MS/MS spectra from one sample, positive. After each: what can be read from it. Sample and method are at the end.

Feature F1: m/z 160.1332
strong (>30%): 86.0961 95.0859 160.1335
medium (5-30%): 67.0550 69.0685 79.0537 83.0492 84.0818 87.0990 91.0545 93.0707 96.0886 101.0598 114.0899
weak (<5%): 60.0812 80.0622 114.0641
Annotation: Composition C8H18NO2+; not identified further. This scan alone may not settle the call. tR 0.3 min.
Peak assignments: m/z 160.1335 C8H18NO2+ (precursor); m/z 101.0598 C5H9O2+ (C3H9N lost); m/z 95.0859 C7H11+ (CH7NO2 lost); m/z 93.0707 C7H9+ (CH9NO2 lost); m/z 86.0961 C5H12N+ (C3H6O2 lost); m/z 83.0492 C5H7O+ (C3H11NO lost); m/z 79.0537 C6H7+ (C2H11NO2 lost); m/z 67.0550 C5H7+ (C3H11NO2 lost); m/z 60.0812 C3H10N+ (C5H8O2 lost)
Possible structures for C8H18NO2 [M]+ (probability): 28% (2-hydroxy-4-oxopentyl)-trimethylazanium, CC(=O)CC(O)C[N+](C)(C)C; 72% other

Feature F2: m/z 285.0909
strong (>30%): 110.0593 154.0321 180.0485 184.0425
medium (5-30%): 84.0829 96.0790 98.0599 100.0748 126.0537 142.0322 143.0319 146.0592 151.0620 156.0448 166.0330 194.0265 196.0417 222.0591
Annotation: Tentative composition C12H17N2O4S+. tR 0.7 min.
Peak assignments: m/z 222.0591 C11H12NO2S+ (CH5NO2 lost); m/z 196.0417 C9H10NO2S+ (C3H7NO2 lost); m/z 194.0265 C9H8NO2S+ (C3H9NO2 lost); m/z 184.0425 C8H10NO2S+ (C4H7NO2 lost); m/z 180.0485 C9H10NOS+ (C3H7NO3 lost); m/z 166.0330 C8H8NOS+ (C4H9NO3 lost); m/z 156.0448 C10H6NO+ (C2H11NO3S lost); m/z 154.0321 C7H8NOS+ (C5H9NO3 lost); m/z 146.0592 C9H8NO+ (C3H9NO3S lost); m/z 142.0322 C6H8NOS+ (C6H9NO3 lost); m/z 110.0593 C6H8NO+ (C6H9NO3S lost); m/z 100.0748 C5H10NO+ (C7H7NO3S lost); m/z 98.0599 C5H8NO+ (C7H9NO3S lost)
Possible structures for C12H16N2O4S [M+H]+ (probability): 40% Cc1ncc(CO)c(C2NC(C(=O)O)CCS2)c1O; 60% other

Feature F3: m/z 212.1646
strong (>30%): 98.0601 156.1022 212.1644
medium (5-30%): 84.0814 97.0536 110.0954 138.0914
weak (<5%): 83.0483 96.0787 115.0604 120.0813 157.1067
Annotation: C12H22NO2+; most likely C12H21NO2 as [M+H]+. No structure assigned. tR 0.6 min.
Peak assignments: m/z 212.1644 C12H22NO2+ (precursor); m/z 156.1022 C8H14NO2+ (C4H8 lost); m/z 138.0914 C8H12NO+ (C4H10O lost); m/z 110.0954 C7H12N+ (C5H10O2 lost); m/z 98.0601 C5H8NO+ (C7H14O lost); m/z 84.0814 C5H10N+ (C7H12O2 lost); m/z 83.0483 C5H7O+ (C7H15NO lost)

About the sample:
Study organism: Homo sapiens
Acquired on: maXis
Preparation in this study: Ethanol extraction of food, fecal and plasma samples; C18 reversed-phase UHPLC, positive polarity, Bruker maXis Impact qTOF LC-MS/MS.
This injection: extract: ethanol; method: C18 RP-UHPLC, positive polarity, Bruker maXis Impact
Study: CIAO C18-LC-MS/MS Positive Polarity
Tags: fecal, plasma, food
Accession: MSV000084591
